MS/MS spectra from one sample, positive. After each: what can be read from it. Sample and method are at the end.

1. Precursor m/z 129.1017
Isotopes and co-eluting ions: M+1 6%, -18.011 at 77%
strong (>30%): 129.1015 [C6H13N2O+ (precursor)] 112.0988
medium (5-30%): 84.0803 [C5H10N+ (CH3NO lost)] 55.0632 82.0648 [C5H8N+ (CH5NO lost)] 77.0444
What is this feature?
Ion C6H13N2O+, likely [M+H]+ of C6H12N2O; structure open. Retention time: 9.4 min. Collision energy 35.
Possible structures for C6H12N2O [M+H]+ (probability): 2-hydroxy-1,3,5,6,7,7a-hexahydropyrrolo[1,2-c]imidazole, ON1CC2CCCN2C1 (0.17); 4-hydroxy-1,5-dimethyl-2,3-dihydropyrazine, CC1=CN(C)CCN1O (0.13); other (0.70)

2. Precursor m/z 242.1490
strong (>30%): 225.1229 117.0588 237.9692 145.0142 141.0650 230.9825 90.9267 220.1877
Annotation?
Ion C11H20N3O3+, likely [M+H]+ of C11H19N3O3; structure open. Retention time: 9.5 min. Collision energy 35.

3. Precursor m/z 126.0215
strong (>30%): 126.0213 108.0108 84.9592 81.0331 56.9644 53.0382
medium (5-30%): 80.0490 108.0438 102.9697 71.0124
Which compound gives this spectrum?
[M+H]+ of C2H7NO3S, probably Taurine, NCCS(=O)(=O)O. The spectrum may be mixed. Retention time: 9.5 min. Collision energy 35.

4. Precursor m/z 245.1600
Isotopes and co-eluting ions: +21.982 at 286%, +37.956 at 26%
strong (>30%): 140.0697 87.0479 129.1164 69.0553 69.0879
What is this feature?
Tentative composition C10H21N4O3+. This scan alone may not settle the call. Some main peaks are unassigned, so the spectrum may be mixed. Retention time: 9.6 min. Collision energy 35.

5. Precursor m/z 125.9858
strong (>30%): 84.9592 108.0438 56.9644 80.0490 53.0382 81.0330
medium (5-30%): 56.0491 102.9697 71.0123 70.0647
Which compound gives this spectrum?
No confident formula. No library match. The spectrum may be mixed. Retention time: 9.4 min. Collision energy 35.

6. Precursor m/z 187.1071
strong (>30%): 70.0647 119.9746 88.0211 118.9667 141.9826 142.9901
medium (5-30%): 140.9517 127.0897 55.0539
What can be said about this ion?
Ion C8H15N2O3+, likely [M+H]+ of C8H14N2O3; structure open. Some main peaks are unassigned, so the spectrum may be mixed. The spectrum may be mixed. Retention time: 9.4 min. Collision energy 35.

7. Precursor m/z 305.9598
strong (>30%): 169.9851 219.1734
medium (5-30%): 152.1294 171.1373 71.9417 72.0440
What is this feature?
No confident formula. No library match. Retention time: 9.5 min. Collision energy 35.

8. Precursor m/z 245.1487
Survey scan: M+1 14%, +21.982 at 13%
strong (>30%): 132.0649 [C5H10NO3+] 86.0959 [C5H12N+]
medium (5-30%): 86.0595 [C4H8NO+] 68.0491 [C4H6N+] 141.8802 245.1482 [C11H21N2O4+ (precursor)]
weak (<5%): 186.9837 80.8965
Identity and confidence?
[M+H]+ of C11H20N2O4; probably CC(C)CC(N)C(=O)N1CC(O)CC1C(=O)O or a near isomer. Likely class: Carboxylic acids and derivatives. Retention time: 9.4 min. Collision energy 35.
Possible structures for C11H20N2O4 [M+H]+ (probability): CC(C)CC(N)C(=O)N1CC(O)CC1C(=O)O (0.70); isoleucyl-hydroxyproline, CCC(C)C(N)C(=O)N1CC(O)CC1C(=O)O (0.13); other (0.17)

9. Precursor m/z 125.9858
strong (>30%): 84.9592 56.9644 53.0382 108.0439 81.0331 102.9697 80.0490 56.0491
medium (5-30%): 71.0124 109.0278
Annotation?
No confident formula. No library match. The spectrum may be mixed. Retention time: 9.5 min. Collision energy 35.

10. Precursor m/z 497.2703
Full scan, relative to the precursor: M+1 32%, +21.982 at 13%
strong (>30%): 497.2715 [C22H37N6O7+ (precursor)] 70.0647 [C4H8N+] 155.0808 [C7H11N2O2+]
medium (5-30%): 127.0858 [C6H11N2O+] 226.1189 [C12H18O4+•] 355.2017 444.8914 113.8670 411.2878 92.9243
Identity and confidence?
Ion C22H37N6O7+, likely [M+H]+ of C22H36N6O7; structure open. Likely class: Polypeptides. This scan alone may not settle the call. Retention time: 9.4 min. Collision energy 35.

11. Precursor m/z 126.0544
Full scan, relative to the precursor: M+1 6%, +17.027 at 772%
strong (>30%): 126.0543 [C6H8NO2+ (precursor)]
medium (5-30%): 84.9592 56.9644 53.0382 [C4H5+ (C2H3NO2 lost)] 108.0438 [C6H6NO+ (H2O lost)] 80.0490 [C5H6N+ (CH2O2 lost)] 71.0123 [C3H3O2+ (C3H5N lost)] 81.0331 [C5H5O+ (CH3NO lost)] 54.0335 [C3H4N+ (C3H4O2 lost)] 56.0491 [C3H6N+ (C3H2O2 lost)]
Annotation?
Ion C6H8NO2+, likely [M+H]+ of C6H7NO2; structure open. Retention time: 9.5 min. Collision energy 35.
Possible structures for C6H7NO2 [M+H]+ (probability): 7-methyl-4H-1,4-oxazepin-5-one, CC1=CC(=O)NC=CO1 (0.09); 2-methyl-4H-1,4-oxazepin-5-one, CC1=CNC(=O)C=CO1 (0.06); Cc1occc(=O)c1N (in silico) (0.04); 2-methyl-1,4-oxazepin-6-ol, CC1=CN=CC(O)=CO1 (0.03); Cc1c(N)occc1=O (in silico) (0.03); other (0.75)

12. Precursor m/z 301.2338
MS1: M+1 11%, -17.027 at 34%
strong (>30%): 301.2336 [C13H29N6O2+ (precursor)] 70.0647 [C4H8N+] 164.9194
medium (5-30%): 112.0863 [C5H10N3+] 284.2061 [C13H26N5O2+ (NH3 lost)] 169.1075 [C7H13N4O+] 234.0959 94.9903
Identity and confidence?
Ion C13H29N6O2+, likely [M+H]+ of C13H28N6O2; structure open. Likely class: Carboxylic acids and derivatives. This scan alone may not settle the call. Retention time: 9.5 min. Collision energy 35.
Possible structures for C13H28N6O2 [M+H]+ (probability): CC(C)CCNC(=O)CNC(=O)C(N)CCCN=C(N)N (in silico) (0.08); CCC(C)CNC(=O)CNC(=O)C(N)CCCN=C(N)N (in silico) (0.07); other (0.85)

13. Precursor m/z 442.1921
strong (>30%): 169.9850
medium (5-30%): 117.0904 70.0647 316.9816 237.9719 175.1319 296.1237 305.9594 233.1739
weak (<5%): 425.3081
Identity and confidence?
Tentative composition C18H28N5O8+. This scan alone may not settle the call. The spectrum may be mixed. Retention time: 9.5 min. Collision energy 35.

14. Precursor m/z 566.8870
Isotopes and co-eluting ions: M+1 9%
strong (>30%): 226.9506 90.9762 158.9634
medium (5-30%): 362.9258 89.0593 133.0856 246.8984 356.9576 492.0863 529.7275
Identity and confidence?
Reads as inorganic or metal-containing ion. Retention time: 9.5 min. Collision energy 35.

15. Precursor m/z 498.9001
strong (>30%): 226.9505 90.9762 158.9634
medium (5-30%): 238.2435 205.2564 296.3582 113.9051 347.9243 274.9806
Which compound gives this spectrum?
Probably not a sample metabolite as such: salt cluster ion, C7H3O10F6Na6+. Retention time: 9.6 min. Collision energy 35.

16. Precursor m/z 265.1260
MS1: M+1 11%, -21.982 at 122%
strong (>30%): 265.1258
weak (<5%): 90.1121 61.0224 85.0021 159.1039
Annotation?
Ion formula C10H18N4NaO3+; adduct and structure open. This ion alone may not settle the call. Retention time: 9.4 min. Collision energy 35.

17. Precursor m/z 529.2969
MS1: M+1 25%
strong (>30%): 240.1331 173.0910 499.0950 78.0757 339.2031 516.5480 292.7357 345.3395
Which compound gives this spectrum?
Tentative composition C23H41N6O8+. This scan alone may not settle the call. Some main peaks are unassigned, so the spectrum may be mixed. Retention time: 9.4 min. Collision energy 35.

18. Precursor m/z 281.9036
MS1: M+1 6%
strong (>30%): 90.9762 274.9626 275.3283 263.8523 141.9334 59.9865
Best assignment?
Reads as inorganic or metal-containing ion. Retention time: 9.4 min. Collision energy 35.

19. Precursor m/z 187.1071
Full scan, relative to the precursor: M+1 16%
strong (>30%): 70.0647 [C4H8N+] 119.9745
medium (5-30%): 118.9668 88.0211 141.9829 187.1071 [C8H15N2O3+ (precursor)] 85.9113
weak (<5%): 73.9587
Identity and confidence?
Ion C8H15N2O3+, likely [M+H]+ of C8H14N2O3; structure open. This scan alone may not settle the call. Retention time: 9.4 min. Collision energy 35.
Possible structures for C8H14N2O3 [M+H]+ (probability): Alanyl-proline, CC(N)C(=O)N1CCCC1C(=O)O (0.20); H-pro-ala-oh, CC(NC(=O)C1CCCN1)C(=O)O (0.06); other (0.74)

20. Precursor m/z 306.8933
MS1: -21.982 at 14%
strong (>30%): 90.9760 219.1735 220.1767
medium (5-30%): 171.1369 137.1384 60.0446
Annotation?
Reads as inorganic or metal-containing ion. This scan alone may not settle the call. Retention time: 9.4 min. Collision energy 35.

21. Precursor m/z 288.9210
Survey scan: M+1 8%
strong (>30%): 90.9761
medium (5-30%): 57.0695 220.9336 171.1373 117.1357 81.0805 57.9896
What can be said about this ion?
No confident formula. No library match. Retention time: 9.4 min. Collision energy 35.

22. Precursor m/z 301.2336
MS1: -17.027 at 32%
strong (>30%): 301.2332 [C13H29N6O2+ (precursor)] 164.9196 70.0648 [C4H8N+]
medium (5-30%): 112.0864 [C5H10N3+] 284.2070 [C13H26N5O2+ (NH3 lost)] 57.9721 142.0485 [C4H6N4O2+•] 142.8317 154.1513
What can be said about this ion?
Ion C13H29N6O2+, likely [M+H]+ of C13H28N6O2; structure open. Likely class: Carboxylic acids and derivatives. This scan alone may not settle the call. Retention time: 9.6 min. Collision energy 35.
Possible structures for C13H28N6O2 [M+H]+ (probability): CC(C)CCNC(=O)CNC(=O)C(N)CCCN=C(N)N (in silico) (0.08); CCC(C)CNC(=O)CNC(=O)C(N)CCCN=C(N)N (in silico) (0.07); other (0.85)

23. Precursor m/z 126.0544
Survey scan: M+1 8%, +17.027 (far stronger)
strong (>30%): 126.0544 [C6H8NO2+ (precursor)]
medium (5-30%): 84.9592 56.9645 81.0330 [C5H5O+ (CH3NO lost)] 53.0383 [C4H5+ (C2H3NO2 lost)] 108.0439 [C6H6NO+ (H2O lost)] 80.0490 [C5H6N+ (CH2O2 lost)] 56.0492 [C3H6N+ (C3H2O2 lost)]
weak (<5%): 71.0123 [C3H3O2+ (C3H5N lost)] 54.0335 [C3H4N+ (C3H4O2 lost)]
What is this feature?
Ion C6H8NO2+, likely [M+H]+ of C6H7NO2; structure open. Retention time: 9.6 min. Collision energy 35.
Possible structures for C6H7NO2 [M+H]+ (probability): 7-methyl-4H-1,4-oxazepin-5-one, CC1=CC(=O)NC=CO1 (0.09); 2-methyl-4H-1,4-oxazepin-5-one, CC1=CNC(=O)C=CO1 (0.06); Cc1occc(=O)c1N (in silico) (0.04); 2-methyl-1,4-oxazepin-6-ol, CC1=CN=CC(O)=CO1 (0.03); Cc1c(N)occc1=O (in silico) (0.03); other (0.75)

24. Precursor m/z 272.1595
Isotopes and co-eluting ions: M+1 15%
strong (>30%): 173.0915 [C7H13N2O3+ (C5H9NO lost)] 116.0702 [C5H10NO2+] 72.0805 [C4H10N+] 70.0648 [C4H8N+]
medium (5-30%): 167.0750
Best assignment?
[M+H]+ of C12H21N3O4; a weak lead is Val-Gly-Pro, CC(C)C(N)C(=O)NCC(=O)N1CCCC1C(=O)O or something close to it. Likely class: Polypeptides. Retention time: 9.5 min. Collision energy 35.
Possible structures for C12H21N3O4 [M+H]+ (probability): Val-Gly-Pro, CC(C)C(N)C(=O)NCC(=O)N1CCCC1C(=O)O (0.59); other (0.41)

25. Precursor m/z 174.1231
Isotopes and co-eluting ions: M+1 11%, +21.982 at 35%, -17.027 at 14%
strong (>30%): 84.0803 [C5H10N+ (C2H6N2O2 lost)] 129.1016 [C6H13N2O+ (CH3NO lost)]
medium (5-30%): 88.9513 69.9269 133.0557
Best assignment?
Ion C7H16N3O2+, likely [M+H]+ of C7H15N3O2; structure open. Likely class: Carboxylic acids and derivatives. Retention time: 9.5 min. Collision energy 35.

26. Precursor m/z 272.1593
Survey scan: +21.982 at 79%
strong (>30%): 116.0700 [C5H10NO2+] 173.0914 [C7H13N2O3+ (C5H9NO lost)]
medium (5-30%): 162.0820 62.0371
Identity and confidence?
Tentative composition C12H22N3O4+. Retention time: 9.6 min. Collision energy 35.
Possible structures for C12H21N3O4 [M+H]+ (probability): Val-Gly-Pro, CC(C)C(N)C(=O)NCC(=O)N1CCCC1C(=O)O (0.48); other (0.52)

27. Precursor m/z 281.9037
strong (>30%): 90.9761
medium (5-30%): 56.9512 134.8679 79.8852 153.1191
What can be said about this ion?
Reads as inorganic or metal-containing ion. Retention time: 9.5 min. Collision energy 35.

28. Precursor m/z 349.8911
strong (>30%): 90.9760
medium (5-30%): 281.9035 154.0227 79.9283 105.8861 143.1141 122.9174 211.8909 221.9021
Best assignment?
Reads as inorganic or metal-containing ion. Retention time: 9.4 min. Collision energy 35.

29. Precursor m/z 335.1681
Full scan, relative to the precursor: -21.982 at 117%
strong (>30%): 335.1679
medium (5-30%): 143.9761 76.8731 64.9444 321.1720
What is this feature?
Tentative composition C14H24N4NaO4+. This scan alone may not settle the call. Retention time: 9.6 min. Collision energy 35.

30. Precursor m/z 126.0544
strong (>30%): 126.0543 [C6H8NO2+ (precursor)]
medium (5-30%): 84.9592 108.0108 53.0382 [C4H5+ (C2H3NO2 lost)] 56.9644 81.0330 [C5H5O+ (CH3NO lost)] 80.0490 [C5H6N+ (CH2O2 lost)] 108.0438 [C6H6NO+ (H2O lost)] 56.0492 [C3H6N+ (C3H2O2 lost)] 71.0124 [C3H3O2+ (C3H5N lost)]
What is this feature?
Ion C6H8NO2+, likely [M+H]+ of C6H7NO2; structure open. The spectrum may be mixed. Retention time: 9.4 min. Collision energy 35.
Possible structures for C6H7NO2 [M+H]+ (probability): 2-methyl-4H-1,4-oxazepin-5-one, CC1=CNC(=O)C=CO1 (0.05); 5-hydroxy-2-methyl-3H-pyridin-4-one, CC1=NC=C(O)C(=O)C1 (0.04); 4-hydroxy-2-methyl-3H-pyridin-6-one, CC1=NC(=O)C=C(O)C1 (0.03); other (0.88)

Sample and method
Organism: Homo sapiens
Acquired on: Obitrap ID-X Tribrid
Decomposition stage: Fresh
Time: 2-10 days (fresh, pre-placement)
Method: HILIC, positive ESI, metabolomics
Clinical group: deceased body donor
Material: tibial bone
Project: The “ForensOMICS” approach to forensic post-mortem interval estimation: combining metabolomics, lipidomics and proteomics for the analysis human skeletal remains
